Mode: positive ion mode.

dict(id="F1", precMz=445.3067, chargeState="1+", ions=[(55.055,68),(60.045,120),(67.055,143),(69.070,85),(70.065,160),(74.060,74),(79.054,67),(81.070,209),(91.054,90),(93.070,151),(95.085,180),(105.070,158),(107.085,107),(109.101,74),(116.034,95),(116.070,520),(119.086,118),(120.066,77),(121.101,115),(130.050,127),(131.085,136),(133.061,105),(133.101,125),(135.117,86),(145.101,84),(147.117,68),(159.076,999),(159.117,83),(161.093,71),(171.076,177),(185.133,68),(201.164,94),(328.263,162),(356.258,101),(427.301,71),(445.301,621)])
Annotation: By mass alone: 171.076 C7H11N2O3+, 159.117 C12H15+, 159.076 C6H11N2O3+, 147.117 C11H15+, 145.101 C11H13+, 135.117 C10H15+, 133.101 C10H13+, 131.085 C10H11+, 130.050 C5H8NO3+, 121.101 C9H13+, 120.066 C4H10NO3+, 119.086 C9H11+, 116.070 C5H10NO2+, 116.034 C4H6NO3+, 109.101 C8H13+, 107.085 C8H11+, 105.070 C8H9+, 95.085 C7H11+, 93.070 C7H9+, 91.054 C7H7+, 81.070 C6H9+, 79.054 C6H7+, 74.060 C3H8NO+, 70.065 C4H8N+, 69.070 C5H9+, 67.055 C5H7+, 60.045 C2H6NO+, 55.055 C4H7+. Often a marker: 70.065 (proline immonium); isomers are possible. Tentative formulas, best first: C26H41N2O4+ 0.49. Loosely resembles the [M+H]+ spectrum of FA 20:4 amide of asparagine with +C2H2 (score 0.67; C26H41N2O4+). RT 6.7 min.

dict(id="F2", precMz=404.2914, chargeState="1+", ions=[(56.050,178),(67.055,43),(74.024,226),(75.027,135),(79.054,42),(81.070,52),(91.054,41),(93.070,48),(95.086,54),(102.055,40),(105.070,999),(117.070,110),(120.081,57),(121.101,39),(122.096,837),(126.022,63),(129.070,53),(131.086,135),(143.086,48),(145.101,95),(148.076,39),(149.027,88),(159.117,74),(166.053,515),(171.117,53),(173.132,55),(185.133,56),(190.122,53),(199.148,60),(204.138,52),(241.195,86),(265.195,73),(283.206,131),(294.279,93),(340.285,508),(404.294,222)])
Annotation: By mass alone: 173.132 C13H17+, 171.117 C13H15+, 159.117 C12H15+, 145.101 C11H13+, 131.086 C10H11+, 129.070 C10H9+, 122.096 C8H12N+, 120.081 C8H10N+, 117.070 C9H9+, 105.070 C8H9+, 95.086 C7H11+, 81.070 C6H9+, 74.024 C2H4NO2+, 56.050 C3H6N+. RT 6.8 min.

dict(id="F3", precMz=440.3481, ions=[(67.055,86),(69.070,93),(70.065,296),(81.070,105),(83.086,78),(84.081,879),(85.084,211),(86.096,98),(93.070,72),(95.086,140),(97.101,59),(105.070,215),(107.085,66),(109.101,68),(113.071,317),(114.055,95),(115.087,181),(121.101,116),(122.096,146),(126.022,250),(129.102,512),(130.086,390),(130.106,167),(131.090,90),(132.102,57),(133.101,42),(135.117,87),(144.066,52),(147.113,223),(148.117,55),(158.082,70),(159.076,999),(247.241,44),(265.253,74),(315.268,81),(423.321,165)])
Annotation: Probably FA 18:1 amide of citrulline, C24H45N3O4, as [M+H]+. RT 6.8 min.
Peak assignments: 67.055 = C5H7+; 69.070 = C5H9+; 70.065 = C4H8N+; 81.070 = C6H9+; 83.086 = C6H11+; 84.081 = C5H10N+; 86.096 = C5H12N+; 93.070 = C7H9+; 95.086 = C7H11+; 97.101 = C7H13+; 105.070 = C8H9+; 107.085 = C8H11+; 109.101 = C8H13+; 113.071 = C5H9N2O+; 114.055 = C5H8NO2+; 115.087 = C5H11N2O+; 121.101 = C9H13+; 122.096 = C8H12N+; 129.102 = C6H13N2O+; 130.086 = C6H12NO2+; 132.102 = C6H14NO2+; 133.101 = C10H13+; 135.117 = C10H15+; 144.066 = C6H10NO3+; 147.113 = C6H15N2O2+; 158.082 = C7H12NO3+; 159.076 = C6H11N2O3+; 265.253 = C18H33O+; 315.268 = C22H35O+; 423.321 = C24H43N2O4+

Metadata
Source given for the study: environmental samples
MS platform: Q Exactive
Preparation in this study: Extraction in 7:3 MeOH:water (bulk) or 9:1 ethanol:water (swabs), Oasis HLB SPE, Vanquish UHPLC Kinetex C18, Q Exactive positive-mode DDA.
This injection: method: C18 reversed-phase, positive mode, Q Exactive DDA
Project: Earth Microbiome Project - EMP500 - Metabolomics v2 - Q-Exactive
